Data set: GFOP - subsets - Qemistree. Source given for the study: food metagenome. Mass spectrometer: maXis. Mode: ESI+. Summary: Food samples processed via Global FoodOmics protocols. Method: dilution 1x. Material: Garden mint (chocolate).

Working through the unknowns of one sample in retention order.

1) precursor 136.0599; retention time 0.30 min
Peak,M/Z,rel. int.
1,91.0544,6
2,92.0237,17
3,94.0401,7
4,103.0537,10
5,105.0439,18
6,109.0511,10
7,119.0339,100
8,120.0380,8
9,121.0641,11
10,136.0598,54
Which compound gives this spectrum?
Ranked ion formulas (unconfirmed): C4H10NO4+, score 0.52. Losses from the precursor: NH3 to 119.0339.

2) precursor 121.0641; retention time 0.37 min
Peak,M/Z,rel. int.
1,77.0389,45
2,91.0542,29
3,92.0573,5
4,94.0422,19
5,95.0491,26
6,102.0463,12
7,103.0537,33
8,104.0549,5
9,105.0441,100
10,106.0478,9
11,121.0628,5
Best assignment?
Ion formula C8H9O+; adduct and structure open.

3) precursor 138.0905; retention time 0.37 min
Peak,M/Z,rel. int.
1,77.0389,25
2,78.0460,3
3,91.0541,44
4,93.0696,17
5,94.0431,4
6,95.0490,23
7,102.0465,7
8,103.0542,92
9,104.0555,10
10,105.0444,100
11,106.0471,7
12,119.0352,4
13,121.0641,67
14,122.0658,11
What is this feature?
Ion formula C8H12NO+; adduct and structure open. Likely class: Benzene and substituted derivatives.

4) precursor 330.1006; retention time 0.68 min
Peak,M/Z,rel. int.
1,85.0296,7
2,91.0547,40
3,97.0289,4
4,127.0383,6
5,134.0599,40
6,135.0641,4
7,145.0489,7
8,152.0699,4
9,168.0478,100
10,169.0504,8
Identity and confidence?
[M+H]+ of C14H19NO6S; best candidate, uncertain: Desulfobenzylglucosinolate, OCC1OC(SC(Cc2ccccc2)=NO)C(O)C(O)C1O. Likely class: Organooxygen compounds.
Possible structures for C14H19NO6S [M+H]+ (probability): Desulfobenzylglucosinolate, OCC1OC(SC(Cc2ccccc2)=NO)C(O)C(O)C1O (54%) | other (46%)

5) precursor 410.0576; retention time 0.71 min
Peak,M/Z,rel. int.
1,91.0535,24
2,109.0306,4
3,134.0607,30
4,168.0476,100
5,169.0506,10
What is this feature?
[M+H]+ of C14H19NO9S2; probably Benzyl glucosinolate, O=S(=O)(O)ON=C(Cc1ccccc1)SC1OC(CO)C(O)C(O)C1O or a near isomer. Likely class: Organooxygen compounds.
Possible structures for C14H19NO9S2 [M+H]+ (probability): Benzyl glucosinolate, O=S(=O)(O)ON=C(Cc1ccccc1)SC1OC(CO)C(O)C(O)C1O (38%) | O=S(=O)(O)ON=C(Cc1ccccc1)SC1OC(O)C(O)C(O)C1CO (5%) | other (57%)

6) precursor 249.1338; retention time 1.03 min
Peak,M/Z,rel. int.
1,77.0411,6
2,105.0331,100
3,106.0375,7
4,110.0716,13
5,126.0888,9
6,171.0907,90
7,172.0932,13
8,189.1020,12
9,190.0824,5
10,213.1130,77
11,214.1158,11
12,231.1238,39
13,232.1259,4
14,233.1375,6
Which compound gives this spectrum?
Ranked ion formulas (unconfirmed): C12H17N4O2+, score 0.36. Losses from the precursor: H2O to 231.1238, 2 H2O to 213.1130.

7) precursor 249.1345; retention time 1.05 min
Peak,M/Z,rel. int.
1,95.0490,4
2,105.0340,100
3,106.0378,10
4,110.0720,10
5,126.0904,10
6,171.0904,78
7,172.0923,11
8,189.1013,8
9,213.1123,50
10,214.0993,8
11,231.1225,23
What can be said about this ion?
Ranked ion formulas (unconfirmed): C12H17N4O2+, score 0.52. Top candidate: [M+H]+ of C12H16N4O2. Losses from the precursor: H2O to 231.1225, 2 H2O to 213.1123.

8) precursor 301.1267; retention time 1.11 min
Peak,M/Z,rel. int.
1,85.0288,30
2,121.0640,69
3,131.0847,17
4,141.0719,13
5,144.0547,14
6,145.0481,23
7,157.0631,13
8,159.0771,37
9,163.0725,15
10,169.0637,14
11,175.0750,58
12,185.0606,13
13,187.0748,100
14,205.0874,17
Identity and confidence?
[M+H]+ of C14H20O7; probably Salidroside, OCC1OC(OCCc2ccc(O)cc2)C(O)C(O)C1O or a near isomer.
Possible structures for C14H20O7 [M+H]+ (probability): Salidroside, OCC1OC(OCCc2ccc(O)cc2)C(O)C(O)C1O (32%) | OCC1OC(OCCc2cccc(O)c2)C(O)C(O)C1O (5%) | OCC1OCC(O)(OCCc2ccc(O)cc2)C(O)C1O (4%) | OCC1OC(O)C(OCCc2ccc(O)cc2)C(O)C1O (3%) | other (56%)

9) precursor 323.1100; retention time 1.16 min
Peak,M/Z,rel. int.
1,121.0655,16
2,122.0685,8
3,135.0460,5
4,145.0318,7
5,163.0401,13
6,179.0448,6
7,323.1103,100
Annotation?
Ion formula C14H20NaO7+; adduct and structure open. This ion alone may not settle the call.

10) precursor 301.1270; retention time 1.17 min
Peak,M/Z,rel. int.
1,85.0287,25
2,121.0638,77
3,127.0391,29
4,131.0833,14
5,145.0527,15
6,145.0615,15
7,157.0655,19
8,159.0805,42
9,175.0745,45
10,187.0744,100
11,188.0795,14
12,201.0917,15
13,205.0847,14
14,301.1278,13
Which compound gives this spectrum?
[M+H]+ of C14H20O7; probably Salidroside, OCC1OC(OCCc2ccc(O)cc2)C(O)C(O)C1O or a near isomer.
Possible structures for C14H20O7 [M+H]+ (probability): Salidroside, OCC1OC(OCCc2ccc(O)cc2)C(O)C(O)C1O (32%) | OCC1OC(OCCc2cccc(O)c2)C(O)C(O)C1O (5%) | OCC1OCC(O)(OCCc2ccc(O)cc2)C(O)C1O (4%) | OCC1OC(O)C(OCCc2ccc(O)cc2)C(O)C1O (3%) | other (56%)

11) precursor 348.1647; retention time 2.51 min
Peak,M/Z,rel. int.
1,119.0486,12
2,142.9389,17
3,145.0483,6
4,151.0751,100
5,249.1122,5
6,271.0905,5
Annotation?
Likely formula C15H22O8 ([M+NH4]+, ion C15H26NO8+).
Possible structures for C15H22O8 [M+NH4]+ (probability): COc1cc(CCOC2OC(CO)C(O)C(O)C2O)ccc1O (17%) | COc1cc(CCO)ccc1OC1OC(CO)C(O)C(O)C1O (8%) | COc1ccc(CCOC2OC(CO)C(O)C(O)C2O)cc1O (6%) | other (69%)

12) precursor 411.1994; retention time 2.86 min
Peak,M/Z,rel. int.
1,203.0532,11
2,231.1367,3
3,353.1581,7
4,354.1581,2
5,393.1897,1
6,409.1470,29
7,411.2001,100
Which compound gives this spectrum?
Likely formula C19H32O8 ([M+Na]+, ion C19H32NaO8+).

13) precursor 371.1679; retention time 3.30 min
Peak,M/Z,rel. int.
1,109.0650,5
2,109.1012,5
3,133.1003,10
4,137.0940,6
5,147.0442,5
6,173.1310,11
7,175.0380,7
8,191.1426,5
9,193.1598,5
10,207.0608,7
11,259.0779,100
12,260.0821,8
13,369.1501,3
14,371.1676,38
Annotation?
Small ions: 133.1003 C10H13+, 109.0650 C7H9O+.

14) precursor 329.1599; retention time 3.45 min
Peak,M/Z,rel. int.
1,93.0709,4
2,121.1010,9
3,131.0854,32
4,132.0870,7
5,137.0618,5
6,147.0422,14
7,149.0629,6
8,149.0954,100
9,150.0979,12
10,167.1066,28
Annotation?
Best ion formula, uncertain: C16H25O7+.

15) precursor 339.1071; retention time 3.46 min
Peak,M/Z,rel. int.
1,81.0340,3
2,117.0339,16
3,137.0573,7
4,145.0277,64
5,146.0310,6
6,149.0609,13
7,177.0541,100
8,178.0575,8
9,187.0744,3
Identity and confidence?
Peaks explained: 177.0541 C10H9O3+, 145.0277 C9H5O2+, 117.0339 C8H5O+. Tentatively HY-N2723, COc1cc(C=CC(=O)OCC2OC(O)C(O)C(O)C2O)ccc1O or a related isomer (C16H20O9, [M+H-H2O]+). Likely class: Cinnamic acids and derivatives.
Possible structures for C16H20O9 [M+H-H2O]+ (probability): HY-N2723, COc1cc(C=CC(=O)OCC2OC(O)C(O)C(O)C2O)ccc1O (19%) | Feruloyl Hexoside, COc1cc(C=CC(=O)OC2OC(CO)C(O)C(O)C2O)ccc1O (14%) | other (67%)

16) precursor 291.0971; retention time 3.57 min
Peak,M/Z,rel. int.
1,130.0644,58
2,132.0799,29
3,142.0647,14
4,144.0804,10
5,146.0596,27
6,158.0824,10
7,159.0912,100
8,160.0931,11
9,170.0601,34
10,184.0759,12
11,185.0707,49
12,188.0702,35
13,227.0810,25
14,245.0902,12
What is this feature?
Assigned ions: 188.0702 C11H10NO2+, 185.0707 C11H9N2O+, 170.0601 C11H8NO+, 159.0912 C10H11N2+, 132.0799 C9H10N+, 130.0644 C9H8N+. [M+H]+ of C14H14N2O5; best candidate, uncertain: Malonyltryptophan, O=C(O)CC(=O)NC(Cc1c[nH]c2ccccc12)C(=O)O. Likely class: Carboxylic acids and derivatives.
Possible structures for C14H14N2O5 [M+H]+ (probability): Malonyltryptophan, O=C(O)CC(=O)NC(Cc1c[nH]c2ccccc12)C(=O)O (67%) | other (33%)

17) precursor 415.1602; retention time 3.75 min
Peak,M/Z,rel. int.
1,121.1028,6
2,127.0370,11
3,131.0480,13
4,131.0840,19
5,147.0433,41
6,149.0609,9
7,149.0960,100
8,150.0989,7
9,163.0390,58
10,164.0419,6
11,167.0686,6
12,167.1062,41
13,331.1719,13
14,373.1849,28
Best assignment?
Best ion formula, uncertain: C19H27O10+.

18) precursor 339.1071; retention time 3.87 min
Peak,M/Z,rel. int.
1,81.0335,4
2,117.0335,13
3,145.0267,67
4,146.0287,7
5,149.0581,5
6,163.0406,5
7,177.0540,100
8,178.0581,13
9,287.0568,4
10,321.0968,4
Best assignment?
Fragment formulas: 177.0540 C10H9O3+, 149.0581 C9H9O2+, 117.0335 C8H5O+. Tentatively HY-N2723, COc1cc(C=CC(=O)OCC2OC(O)C(O)C(O)C2O)ccc1O or a related isomer (C16H20O9, [M+H-H2O]+). Likely class: Cinnamic acids and derivatives.
Possible structures for C16H20O9 [M+H-H2O]+ (probability): HY-N2723, COc1cc(C=CC(=O)OCC2OC(O)C(O)C(O)C2O)ccc1O (19%) | Feruloyl Hexoside, COc1cc(C=CC(=O)OC2OC(CO)C(O)C(O)C2O)ccc1O (14%) | other (67%)

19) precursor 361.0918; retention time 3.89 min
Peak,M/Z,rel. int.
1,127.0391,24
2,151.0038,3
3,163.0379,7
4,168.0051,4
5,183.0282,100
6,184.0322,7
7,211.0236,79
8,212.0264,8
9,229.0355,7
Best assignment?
Assigned ions: 211.0236 C9H7O6+, 183.0282 C8H7O5+, 127.0391 C6H7O3+. Likely formula C18H16O8 ([M+H]+, ion C18H17O8+).

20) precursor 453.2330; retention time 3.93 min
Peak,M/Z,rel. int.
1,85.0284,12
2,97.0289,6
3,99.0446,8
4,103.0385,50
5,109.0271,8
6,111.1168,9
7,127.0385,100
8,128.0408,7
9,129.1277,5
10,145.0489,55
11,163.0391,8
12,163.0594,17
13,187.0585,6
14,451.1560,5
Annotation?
Assigned ions: 145.0489 C6H9O4+, 127.0385 C6H7O3+, 103.0385 C4H7O3+. Likely formula C20H36O11 ([M+H]+, ion C20H37O11+).

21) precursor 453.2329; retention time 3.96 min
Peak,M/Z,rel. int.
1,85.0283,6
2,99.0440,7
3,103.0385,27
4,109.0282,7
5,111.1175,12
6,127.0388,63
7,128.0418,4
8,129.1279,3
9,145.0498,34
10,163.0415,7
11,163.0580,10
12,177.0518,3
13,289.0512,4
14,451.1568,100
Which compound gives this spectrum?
Peaks explained: 145.0498 C6H9O4+, 127.0388 C6H7O3+, 103.0385 C4H7O3+. Likely formula C20H36O11 ([M+H]+, ion C20H37O11+).

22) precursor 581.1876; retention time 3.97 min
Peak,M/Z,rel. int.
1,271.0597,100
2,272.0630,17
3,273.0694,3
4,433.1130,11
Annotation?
Fragments: 433.1130 C21H21O10+, 271.0597 C15H11O5+. Best ion formula, uncertain: C27H33O14+.

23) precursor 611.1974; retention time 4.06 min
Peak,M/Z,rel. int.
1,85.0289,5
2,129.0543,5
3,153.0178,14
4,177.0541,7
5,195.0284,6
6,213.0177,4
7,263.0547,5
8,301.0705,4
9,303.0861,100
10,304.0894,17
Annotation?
Main product ions: 303.0861 C16H15O6+, 263.0547 C13H11O6+, 195.0284 C9H7O5+, 177.0541 C10H9O3+, 153.0178 C7H5O4+, 85.0289 C4H5O2+. Tentatively Hesperidin, COc1ccc(C2CC(=O)c3c(O)cc(OC4OC(COC5OC(C)C(O)C(O)C5O)C(O)C(O)C4O)cc3O2)cc1O or a related isomer (C28H34O15, [M+H]+). Likely class: Flavonoids.
Possible structures for C28H34O15 [M+H]+ (probability): Hesperidin, COc1ccc(C2CC(=O)c3c(O)cc(OC4OC(COC5OC(C)C(O)C(O)C5O)C(O)C(O)C4O)cc3O2)cc1O (52%) | Neohesperidin, COc1ccc(C2CC(=O)c3c(O)cc(OC4OC(CO)C(O)C(O)C4OC4OC(C)C(O)C(O)C4O)cc3O2)cc1O (15%) | other (33%)

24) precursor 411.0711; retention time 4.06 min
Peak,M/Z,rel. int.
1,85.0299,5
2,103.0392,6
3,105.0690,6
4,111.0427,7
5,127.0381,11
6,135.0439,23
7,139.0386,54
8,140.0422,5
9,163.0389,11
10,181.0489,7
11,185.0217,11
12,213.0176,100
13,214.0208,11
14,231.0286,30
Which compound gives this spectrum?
Best ion formula, uncertain: C21H15O9+.

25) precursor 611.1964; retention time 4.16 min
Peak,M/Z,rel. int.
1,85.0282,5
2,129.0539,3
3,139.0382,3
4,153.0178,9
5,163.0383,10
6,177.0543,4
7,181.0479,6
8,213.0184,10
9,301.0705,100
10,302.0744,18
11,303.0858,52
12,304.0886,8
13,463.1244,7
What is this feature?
[M+H]+ of C28H34O15; probably Hesperidin, COc1ccc(C2CC(=O)c3c(O)cc(OC4OC(COC5OC(C)C(O)C(O)C5O)C(O)C(O)C4O)cc3O2)cc1O or a near isomer. Likely class: Flavonoids.
Possible structures for C28H34O15 [M+H]+ (probability): Hesperidin, COc1ccc(C2CC(=O)c3c(O)cc(OC4OC(COC5OC(C)C(O)C(O)C5O)C(O)C(O)C4O)cc3O2)cc1O (38%) | Neohesperidin, COc1ccc(C2CC(=O)c3c(O)cc(OC4OC(CO)C(O)C(O)C4OC4OC(C)C(O)C(O)C4O)cc3O2)cc1O (11%) | other (51%)

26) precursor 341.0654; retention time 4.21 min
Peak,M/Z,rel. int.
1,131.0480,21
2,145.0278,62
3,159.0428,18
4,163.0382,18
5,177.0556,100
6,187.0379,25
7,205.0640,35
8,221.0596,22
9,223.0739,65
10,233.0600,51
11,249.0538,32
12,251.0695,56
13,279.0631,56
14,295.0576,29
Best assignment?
Ion formula C18H13O7+; adduct and structure open.
Possible structures (probability): Przewalskinic acid A, O=C(O)C=Cc1ccc(O)c2c1C(C(=O)O)C(c1ccc(O)c(O)c1)O2 as [M+H-H2O]+ (30%) | Salvianolic acid G, O=C(O)C1Cc2ccc(O)c3c2C(=Cc2ccc(O)c(O)c2O3)C1=O as [M+H]+ (7%) | O=C(O)C=Cc1ccc(O)c(O)c1C(=Cc1ccc(O)c(O)c1)C(=O)O as [M+H-H2O]+ (4%) | other (59%)

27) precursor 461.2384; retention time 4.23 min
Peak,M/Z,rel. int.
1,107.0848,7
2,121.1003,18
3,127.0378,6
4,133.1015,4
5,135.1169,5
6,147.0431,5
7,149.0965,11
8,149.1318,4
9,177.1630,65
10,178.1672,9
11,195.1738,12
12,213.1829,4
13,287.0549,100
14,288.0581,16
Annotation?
Fragment formulas: 195.1738 C13H23O+, 177.1630 C13H21+, 149.0965 C10H13O+, 121.1003 C9H13+. Likely formula C22H36O10 ([M+H]+, ion C22H37O10+). Some main peaks are unassigned, so the spectrum may be mixed.

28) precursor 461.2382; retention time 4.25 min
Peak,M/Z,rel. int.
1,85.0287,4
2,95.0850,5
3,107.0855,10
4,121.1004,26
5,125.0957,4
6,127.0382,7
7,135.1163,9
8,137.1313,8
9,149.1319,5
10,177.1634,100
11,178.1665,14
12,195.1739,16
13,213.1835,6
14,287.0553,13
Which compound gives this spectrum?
Fragments: 195.1739 C13H23O+, 177.1634 C13H21+, 121.1004 C9H13+. Likely formula C22H36O10 ([M+H]+, ion C22H37O10+).

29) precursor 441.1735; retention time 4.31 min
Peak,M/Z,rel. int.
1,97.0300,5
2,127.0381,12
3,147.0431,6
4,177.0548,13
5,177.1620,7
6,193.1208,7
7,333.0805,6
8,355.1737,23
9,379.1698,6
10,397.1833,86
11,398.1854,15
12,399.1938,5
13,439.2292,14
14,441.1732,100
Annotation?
Likely formula C19H30O10 ([M+Na]+, ion C19H30NaO10+).
